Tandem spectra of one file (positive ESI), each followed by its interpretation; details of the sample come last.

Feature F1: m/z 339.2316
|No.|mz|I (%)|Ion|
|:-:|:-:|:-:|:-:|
|1|69.070|33|C5H9+|
|2|74.072|28||
|3|81.070|56|C6H9+|
|4|83.086|29|C6H11+|
|5|93.070|28|C7H9+|
|6|95.085|56|C7H11+|
|7|107.086|46|C8H11+|
|8|109.101|52|C8H13+|
|9|121.101|31|C9H13+|
|10|123.117|42|C9H15+|
|11|257.154|100|C17H21O2+|
|12|258.059|42||
|13|321.217|46||
|14|339.228|47||
Identity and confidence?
Best ion formula, uncertain: C23H31O2+. This ion alone may not settle the call. Confidence 0.73. Retention time: 255 s.

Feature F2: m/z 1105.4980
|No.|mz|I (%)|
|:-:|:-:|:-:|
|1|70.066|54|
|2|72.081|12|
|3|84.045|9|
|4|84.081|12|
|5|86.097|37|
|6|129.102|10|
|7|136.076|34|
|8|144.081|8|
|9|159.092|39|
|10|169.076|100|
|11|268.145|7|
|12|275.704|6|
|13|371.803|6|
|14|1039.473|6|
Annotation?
Fragments with one fitting formula: 159.092 C10H11N2+, 144.081 C10H10N+, 136.076 C8H10NO+, 86.097 C5H12N+, 84.081 C5H10N+, 84.045 C4H6NO+, 72.081 C4H10N+, 70.066 C4H8N+. Often a marker: 159.092 (tryptophan immonium), 136.076 (tyrosine immonium), 86.097 (leucine or isoleucine immonium); isomers are possible. Retention time: 256 s.

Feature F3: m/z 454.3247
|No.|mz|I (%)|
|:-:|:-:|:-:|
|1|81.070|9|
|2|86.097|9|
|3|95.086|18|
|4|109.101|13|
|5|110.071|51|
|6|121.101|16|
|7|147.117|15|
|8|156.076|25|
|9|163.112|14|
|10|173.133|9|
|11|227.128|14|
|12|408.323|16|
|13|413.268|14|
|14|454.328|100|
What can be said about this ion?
Fragments with one fitting formula: 173.133 C13H17+, 156.076 C6H10N3O2+, 147.117 C11H15+, 121.101 C9H13+, 110.071 C5H8N3+, 109.101 C8H13+, 95.086 C7H11+, 86.097 C5H12N+, 81.070 C6H9+. Often a marker: 110.071 (histidine immonium), 86.097 (leucine or isoleucine immonium); isomers are possible. Retention time: 257 s.

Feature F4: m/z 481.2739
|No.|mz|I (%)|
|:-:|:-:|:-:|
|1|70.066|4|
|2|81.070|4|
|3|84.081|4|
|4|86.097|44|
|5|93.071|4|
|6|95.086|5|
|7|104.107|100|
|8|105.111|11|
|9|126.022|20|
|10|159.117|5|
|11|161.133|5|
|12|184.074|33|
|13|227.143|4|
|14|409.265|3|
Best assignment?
Fragments with one fitting formula: 104.107 C5H14NO+, 86.097 C5H12N+. Often a marker: 104.107 (choline); isomers are possible. Retention time: 258 s.

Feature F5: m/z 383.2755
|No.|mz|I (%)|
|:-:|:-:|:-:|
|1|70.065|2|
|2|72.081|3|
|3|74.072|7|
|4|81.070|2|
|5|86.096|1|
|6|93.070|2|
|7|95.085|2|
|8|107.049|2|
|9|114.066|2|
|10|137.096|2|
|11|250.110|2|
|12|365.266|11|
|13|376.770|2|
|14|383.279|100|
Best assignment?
Mass differences fit H2O to 365.266. Candidate ion formulas, none certain: C18H35N6O3+ 0.67. Top candidate: [M+H]+ of C18H34N6O3. If C18H35N6O3+: main product ions: 365.266 C18H33N6O2+, 137.096 C9H13O+, 114.066 C4H8N3O+, 107.049 C7H7O+, 95.085 C7H11+, 93.070 C7H9+, 86.096 C5H12N+, 81.070 C6H9+, 72.081 C4H10N+, 70.065 C4H8N+. Retention time: 260 s.

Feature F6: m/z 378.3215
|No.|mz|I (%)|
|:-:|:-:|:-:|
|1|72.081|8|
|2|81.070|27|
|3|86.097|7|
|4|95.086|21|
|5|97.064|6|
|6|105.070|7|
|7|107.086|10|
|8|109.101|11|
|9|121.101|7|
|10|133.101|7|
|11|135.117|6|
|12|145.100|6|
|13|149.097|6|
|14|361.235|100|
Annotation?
Fragments with one fitting formula: 149.097 C10H13O+, 145.100 C11H13+, 135.117 C10H15+, 133.101 C10H13+, 121.101 C9H13+, 109.101 C8H13+, 107.086 C8H11+, 105.070 C8H9+, 95.086 C7H11+, 86.097 C5H12N+, 81.070 C6H9+, 72.081 C4H10N+. Retention time: 261 s.

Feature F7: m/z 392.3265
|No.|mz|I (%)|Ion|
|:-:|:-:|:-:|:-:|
|1|71.086|7|C5H11+|
|2|81.070|9|C6H9+|
|3|95.060|9|C5H7N2+|
|4|95.086|7|C7H11+|
|5|135.117|8|C10H15+|
|6|149.023|38||
|7|159.117|8|C12H15+|
|8|345.290|11|C22H37N2O+|
|9|355.263|24||
|10|356.266|9||
|11|357.290|9|C23H37N2O+|
|12|363.301|29|C22H39N2O2+|
|13|375.300|19|C23H39N2O2+|
|14|392.328|100|C23H42N3O2+ precursor|
Identity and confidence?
Best ion formula, uncertain: C23H42N3O2+. Confidence 0.54. Retention time: 263 s.

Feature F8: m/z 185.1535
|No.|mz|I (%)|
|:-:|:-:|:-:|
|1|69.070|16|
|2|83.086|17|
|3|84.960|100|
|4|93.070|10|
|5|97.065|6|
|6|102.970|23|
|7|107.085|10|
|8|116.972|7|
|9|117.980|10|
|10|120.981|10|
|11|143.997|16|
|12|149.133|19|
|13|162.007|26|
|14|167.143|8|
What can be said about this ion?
Likely formula C11H20O2 ([M+H]+, ion C11H21O2+). Much of the strong signal is not assigned to this ion. Retention time: 267 s.

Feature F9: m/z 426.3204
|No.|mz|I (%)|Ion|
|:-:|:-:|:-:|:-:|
|1|81.070|7|C6H9+|
|2|95.086|9|C7H11+|
|3|135.117|7|C10H15+|
|4|145.101|8|C11H13+|
|5|147.117|10|C11H15+|
|6|159.117|23|C12H15+|
|7|161.132|14|C12H17+|
|8|173.133|9|C13H17+|
|9|213.164|7|C16H21+|
|10|319.242|8||
|11|337.253|24|C24H33O+|
|12|355.263|100|C24H35O2+|
|13|356.267|14||
|14|373.274|34|C24H37O3+|
What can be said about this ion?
[M+NH4]+ of C24H40O5, probably Muricholic acid, CC(CCC(=O)O)C1CCC2C3C(O)C(O)C4CC(O)CCC4(C)C3CCC12C. Confidence 0.73. Retention time: 268 s.
Chance of each structure for C24H40O5 [M+NH4]+: Muricholic acid, CC(CCC(=O)O)C1CCC2C3C(O)C(O)C4CC(O)CCC4(C)C3CCC12C 0.73; CC(CCC(=O)O)C1CCC2C3C(O)CC4CC(O)CCC4(C)C3C(O)CC12C 0.05; not listed 0.22

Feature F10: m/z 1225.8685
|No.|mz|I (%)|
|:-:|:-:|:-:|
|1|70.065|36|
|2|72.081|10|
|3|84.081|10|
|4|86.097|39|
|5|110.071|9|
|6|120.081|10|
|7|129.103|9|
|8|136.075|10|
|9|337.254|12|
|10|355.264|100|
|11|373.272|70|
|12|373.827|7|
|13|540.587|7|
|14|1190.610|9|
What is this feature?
Fragments with one fitting formula: 129.103 C6H13N2O+, 120.081 C8H10N+, 86.097 C5H12N+, 84.081 C5H10N+, 72.081 C4H10N+, 70.065 C4H8N+. Often a marker: 86.097 (leucine or isoleucine immonium), 70.065 (proline immonium); isomers are possible. Retention time: 271 s.

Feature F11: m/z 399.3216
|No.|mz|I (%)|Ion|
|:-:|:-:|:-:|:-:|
|1|58.066|23|C3H8N+|
|2|70.065|100|C4H8N+|
|3|71.086|20|C5H11+|
|4|81.070|31|C6H9+|
|5|95.086|42|C7H11+|
|6|107.085|10|C8H11+|
|7|109.101|20|C8H13+|
|8|119.086|9|C9H11+|
|9|135.117|11|C10H15+|
|10|316.263|10|C21H34NO+|
|11|327.232|29||
|12|363.302|76|C22H39N2O2+|
|13|381.314|51||
|14|399.320|11|C22H43N2O4+ precursor|
Which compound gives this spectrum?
Likely formula C22H42N2O4 ([M+H]+, ion C22H43N2O4+). Confidence 0.89. Retention time: 273 s.

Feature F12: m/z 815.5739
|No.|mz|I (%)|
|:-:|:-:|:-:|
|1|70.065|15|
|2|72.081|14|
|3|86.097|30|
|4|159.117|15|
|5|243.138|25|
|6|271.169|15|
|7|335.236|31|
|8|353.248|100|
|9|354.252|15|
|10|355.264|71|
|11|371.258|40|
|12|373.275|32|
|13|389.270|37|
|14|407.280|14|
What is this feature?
Fragments with one fitting formula: 159.117 C12H15+, 86.097 C5H12N+, 72.081 C4H10N+, 70.065 C4H8N+. Often a marker: 86.097 (leucine or isoleucine immonium), 70.065 (proline immonium); isomers are possible. Retention time: 277 s.

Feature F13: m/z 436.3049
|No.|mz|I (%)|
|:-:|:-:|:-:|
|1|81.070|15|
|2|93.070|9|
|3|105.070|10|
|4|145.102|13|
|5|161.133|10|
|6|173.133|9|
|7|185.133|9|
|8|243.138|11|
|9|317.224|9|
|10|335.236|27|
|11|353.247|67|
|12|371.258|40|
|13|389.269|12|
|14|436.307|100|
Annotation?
Fragments with one fitting formula: 173.133 C13H17+, 161.133 C12H17+, 145.102 C11H13+, 105.070 C8H9+, 93.070 C7H9+, 81.070 C6H9+. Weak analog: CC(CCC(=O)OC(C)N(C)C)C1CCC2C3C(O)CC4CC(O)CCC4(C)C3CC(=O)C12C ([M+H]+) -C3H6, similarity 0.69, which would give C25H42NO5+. Retention time: 278 s.

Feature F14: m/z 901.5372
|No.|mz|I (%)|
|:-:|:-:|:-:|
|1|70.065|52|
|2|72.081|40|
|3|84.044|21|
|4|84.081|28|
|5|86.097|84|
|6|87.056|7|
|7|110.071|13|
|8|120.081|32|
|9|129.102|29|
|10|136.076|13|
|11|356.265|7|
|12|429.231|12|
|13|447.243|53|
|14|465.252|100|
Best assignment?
Fragments with one fitting formula: 136.076 C8H10NO+, 120.081 C8H10N+, 87.056 C3H7N2O+, 86.097 C5H12N+, 84.081 C5H10N+, 84.044 C4H6NO+, 72.081 C4H10N+, 70.065 C4H8N+. Often a marker: 120.081 (phenylalanine immonium), 86.097 (leucine or isoleucine immonium), 84.081 (lysine or pipecolate immonium); isomers are possible. Retention time: 281 s.

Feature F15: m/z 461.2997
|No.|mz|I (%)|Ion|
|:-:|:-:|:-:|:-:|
|1|69.070|24|C5H9+|
|2|84.081|79|C5H10N+|
|3|86.097|9|C5H12N+|
|4|128.071|13|C6H10NO2+|
|5|130.086|42|C6H12NO2+|
|6|133.065|11|C9H9O+|
|7|208.097|15|C11H14NO3+|
|8|274.143|78|C16H20NO3+|
|9|337.176|100|C17H25N2O5+|
|10|375.228|23|C21H31N2O4+|
|11|393.238|57|C21H33N2O5+|
|12|405.238|22|C22H33N2O5+|
|13|443.291|11|C26H39N2O4+|
|14|461.305|27|C26H41N2O5+ precursor|
Identity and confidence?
Likely formula C26H40N2O5 ([M+H]+, ion C26H41N2O5+). Confidence 0.89. Retention time: 282 s.

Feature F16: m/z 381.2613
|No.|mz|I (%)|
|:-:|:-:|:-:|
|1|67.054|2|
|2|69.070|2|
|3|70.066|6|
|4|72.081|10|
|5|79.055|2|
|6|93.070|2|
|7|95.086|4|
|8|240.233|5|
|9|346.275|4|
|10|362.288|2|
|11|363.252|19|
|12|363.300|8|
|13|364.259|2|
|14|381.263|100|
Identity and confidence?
Mass differences fit H2O to 363.252. Fragments with one fitting formula: 95.086 C7H11+, 93.070 C7H9+, 79.055 C6H7+, 72.081 C4H10N+, 70.066 C4H8N+, 69.070 C5H9+, 67.054 C5H7+. Often a marker: 70.066 (proline immonium); isomers are possible. Retention time: 284 s.

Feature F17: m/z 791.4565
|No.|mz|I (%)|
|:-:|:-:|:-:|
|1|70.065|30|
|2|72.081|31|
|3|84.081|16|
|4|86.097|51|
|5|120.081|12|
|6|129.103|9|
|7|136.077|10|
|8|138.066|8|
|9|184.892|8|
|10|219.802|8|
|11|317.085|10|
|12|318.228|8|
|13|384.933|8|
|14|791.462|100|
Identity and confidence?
Fragments with one fitting formula: 138.066 C6H8N3O+, 136.077 C8H10NO+, 129.103 C6H13N2O+, 120.081 C8H10N+, 86.097 C5H12N+, 84.081 C5H10N+, 72.081 C4H10N+, 70.065 C4H8N+. Often a marker: 136.077 (tyrosine immonium), 120.081 (phenylalanine immonium), 86.097 (leucine or isoleucine immonium); isomers are possible. Retention time: 286 s.

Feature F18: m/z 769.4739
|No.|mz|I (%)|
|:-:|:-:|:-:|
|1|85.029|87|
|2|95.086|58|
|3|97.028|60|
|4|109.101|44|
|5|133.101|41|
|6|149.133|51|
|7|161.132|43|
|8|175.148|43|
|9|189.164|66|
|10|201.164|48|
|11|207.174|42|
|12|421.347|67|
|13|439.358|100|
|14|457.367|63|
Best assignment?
Fragments with one fitting formula: 161.132 C12H17+, 149.133 C11H17+, 133.101 C10H13+, 109.101 C8H13+, 95.086 C7H11+, 85.029 C4H5O2+. Retention time: 287 s.

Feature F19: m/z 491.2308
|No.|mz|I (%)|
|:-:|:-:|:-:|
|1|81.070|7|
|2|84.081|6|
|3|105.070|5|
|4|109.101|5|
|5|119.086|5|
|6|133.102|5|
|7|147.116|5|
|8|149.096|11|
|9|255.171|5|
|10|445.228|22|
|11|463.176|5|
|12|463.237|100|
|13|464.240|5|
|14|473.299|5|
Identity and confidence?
Mass differences fit CO to 463.237. Fragments with one fitting formula: 149.096 C10H13O+, 147.116 C11H15+, 119.086 C9H11+, 84.081 C5H10N+, 81.070 C6H9+. Candidate ion formulas, none certain: C32H31N2O3+ 0.08. Retention time: 289 s.

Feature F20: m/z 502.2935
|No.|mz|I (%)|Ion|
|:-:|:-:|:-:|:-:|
|1|95.086|9|C7H11+|
|2|107.086|19|C8H11+|
|3|119.086|10|C9H11+|
|4|121.102|11|C9H13+|
|5|135.117|7|C10H15+|
|6|137.046|11||
|7|149.133|17|C11H17+|
|8|159.117|11|C12H15+|
|9|161.133|12|C12H17+|
|10|173.132|23|C13H17+|
|11|177.164|9|C13H21+|
|12|187.148|10|C14H19+|
|13|439.287|7||
|14|502.295|100|C27H45NNaO4S+ precursor|
Best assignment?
Best ion formula, uncertain: C27H45NNaO4S+. This ion alone may not settle the call. Confidence 0.51. Retention time: 289 s.

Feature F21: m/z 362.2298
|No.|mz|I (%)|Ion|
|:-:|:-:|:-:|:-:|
|1|69.070|4|C5H9+|
|2|81.070|12|C6H9+|
|3|84.081|5|C5H10N+|
|4|93.070|6|C7H9+|
|5|95.086|8|C7H11+|
|6|109.101|4|C8H13+|
|7|119.086|8|C9H11+|
|8|121.102|6|C9H13+|
|9|137.133|5|C10H17+|
|10|147.117|4|C11H15+|
|11|149.132|5|C11H17+|
|12|263.201|17|C17H27O2+|
|13|295.226|18||
|14|362.231|100|C19H33NNaO4+ precursor|
What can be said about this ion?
Likely the lipid CAR 12:2 (C19H33NO4, [M+Na]+). This ion alone may not settle the call. Confidence 0.73. Retention time: 290 s.

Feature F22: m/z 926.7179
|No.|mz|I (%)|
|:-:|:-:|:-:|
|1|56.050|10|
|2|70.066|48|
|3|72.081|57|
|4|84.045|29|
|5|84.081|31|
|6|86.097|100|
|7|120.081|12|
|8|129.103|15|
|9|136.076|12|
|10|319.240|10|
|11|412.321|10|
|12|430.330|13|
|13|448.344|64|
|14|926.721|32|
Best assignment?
Fragments with one fitting formula: 129.103 C6H13N2O+, 120.081 C8H10N+, 86.097 C5H12N+, 84.081 C5H10N+, 84.045 C4H6NO+, 72.081 C4H10N+, 70.066 C4H8N+, 56.050 C3H6N+. Often a marker: 86.097 (leucine or isoleucine immonium), 84.081 (lysine or pipecolate immonium), 84.045 (glutamate or glutamine fragment); isomers are possible. Retention time: 290 s.

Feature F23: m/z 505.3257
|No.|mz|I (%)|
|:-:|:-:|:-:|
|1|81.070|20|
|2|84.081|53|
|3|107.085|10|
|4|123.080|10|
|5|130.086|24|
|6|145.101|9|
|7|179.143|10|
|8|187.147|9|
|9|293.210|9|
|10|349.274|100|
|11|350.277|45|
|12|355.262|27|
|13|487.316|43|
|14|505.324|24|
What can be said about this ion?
Mass differences fit H2O to 487.316. Candidate ion formulas, none certain: C28H45N2O6+ 0.75. If C28H45N2O6+: assigned ions: 487.316 C28H43N2O5+, 355.262 C24H35O2+, 349.274 C22H37O3+, 293.210 C18H29O3+, 179.143 C12H19O+, 145.101 C11H13+, 130.086 C6H12NO2+, 123.080 C8H11O+, 107.085 C8H11+, 84.081 C5H10N+, 81.070 C6H9+. Retention time: 295 s.

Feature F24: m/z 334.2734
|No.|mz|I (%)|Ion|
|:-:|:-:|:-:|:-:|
|1|55.055|1||
|2|57.070|1|C4H9+|
|3|69.070|2|C5H9+|
|4|80.050|24|C5H6N+|
|5|81.070|2|C6H9+|
|6|83.086|1||
|7|84.081|1||
|8|93.070|1||
|9|95.086|1|C7H11+|
|10|97.065|1||
|11|105.070|1||
|12|107.086|1||
|13|135.117|1||
|14|334.274|100|C21H36NO2+ precursor|
What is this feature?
Likely 16-pyridin-1-ium-1-ylhexadecanoic acid, O=C(O)CCCCCCCCCCCCCCC[n+]1ccccc1 or a close isomer (C21H36NO2, [M]+). Confidence 0.72. Retention time: 299 s.
Chance of each structure for C21H36NO2 [M]+: 16-pyridin-1-ium-1-ylhexadecanoic acid, O=C(O)CCCCCCCCCCCCCCC[n+]1ccccc1 0.72; not listed 0.28

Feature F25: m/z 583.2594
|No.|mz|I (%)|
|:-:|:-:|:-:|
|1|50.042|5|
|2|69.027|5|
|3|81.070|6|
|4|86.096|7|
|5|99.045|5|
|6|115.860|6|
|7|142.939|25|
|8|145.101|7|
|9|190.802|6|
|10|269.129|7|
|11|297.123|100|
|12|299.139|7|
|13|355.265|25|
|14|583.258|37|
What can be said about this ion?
Fragments with one fitting formula: 145.101 C11H13+, 86.096 C5H12N+, 81.070 C6H9+. Retention time: 299 s.

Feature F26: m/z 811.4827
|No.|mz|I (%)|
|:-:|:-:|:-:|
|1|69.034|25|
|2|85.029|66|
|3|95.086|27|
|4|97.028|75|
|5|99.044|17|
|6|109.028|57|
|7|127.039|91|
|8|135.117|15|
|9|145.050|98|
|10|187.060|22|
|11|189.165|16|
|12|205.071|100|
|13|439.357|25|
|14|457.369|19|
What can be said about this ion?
Fragments with one fitting formula: 135.117 C10H15+, 127.039 C6H7O3+, 99.044 C5H7O2+, 95.086 C7H11+, 85.029 C4H5O2+, 69.034 C4H5O+. Retention time: 303 s.

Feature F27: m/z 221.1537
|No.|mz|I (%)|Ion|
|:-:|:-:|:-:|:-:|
|1|81.070|29|C6H9+|
|2|90.977|79||
|3|93.070|29|C7H9+|
|4|95.086|13|C7H11+|
|5|105.070|28|C8H9+|
|6|107.086|60|C8H11+|
|7|109.065|9|C7H9O+|
|8|119.086|23|C9H11+|
|9|133.101|14|C10H13+|
|10|161.132|100|C12H17+|
|11|175.148|22|C13H19+|
|12|185.133|24|C14H17+|
|13|203.143|30|C14H19O+|
|14|221.154|67|C14H21O2+ precursor|
Annotation?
Likely formula C14H20O2 ([M+H]+, ion C14H21O2+). Confidence 0.83. Retention time: 305 s.

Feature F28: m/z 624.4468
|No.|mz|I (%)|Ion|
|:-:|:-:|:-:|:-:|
|1|95.085|51|C7H11+|
|2|109.101|31|C8H13+|
|3|142.939|48||
|4|147.117|36|C11H15+|
|5|149.133|31|C11H17+|
|6|161.133|34|C12H17+|
|7|175.148|43|C13H19+|
|8|177.164|35|C13H21+|
|9|201.164|40|C15H21+|
|10|207.175|55|C14H23O+|
|11|215.179|41|C16H23+|
|12|421.348|71||
|13|439.358|100||
|14|457.368|36|C30H49O3+|
Which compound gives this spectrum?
Likely formula C35H58O8 ([M+NH4]+, ion C35H62NO8+). Confidence 0.98. Retention time: 309 s.
Chance of each structure for C35H58O8 [M+NH4]+: CC1(C)CC2C3=CCC4C5(C)CCC(O)C(C)(CO)C5CCC4(C)C3(C)CCC2(C)C(OC2OCC(O)C(O)C2O)C1O 0.13; CC1(C)CC2C3=CCC4C5(C)CCC(O)C(C)(CO)C5CCC4(C)C3(C)CCC2(C)C(O)C1OC1OCC(O)C(O)C1O 0.05; not listed 0.82

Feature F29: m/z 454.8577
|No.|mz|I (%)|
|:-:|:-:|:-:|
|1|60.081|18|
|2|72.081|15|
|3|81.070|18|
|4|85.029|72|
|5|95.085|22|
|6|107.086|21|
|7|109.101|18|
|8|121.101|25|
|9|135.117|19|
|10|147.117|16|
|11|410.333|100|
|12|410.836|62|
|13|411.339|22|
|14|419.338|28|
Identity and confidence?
Fragments with one fitting formula: 147.117 C11H15+, 135.117 C10H15+, 121.101 C9H13+, 109.101 C8H13+, 107.086 C8H11+, 95.085 C7H11+, 85.029 C4H5O2+, 81.070 C6H9+, 72.081 C4H10N+, 60.081 C3H10N+. Often a marker: 85.029 (the acylcarnitine marker); isomers are possible. Retention time: 310 s.
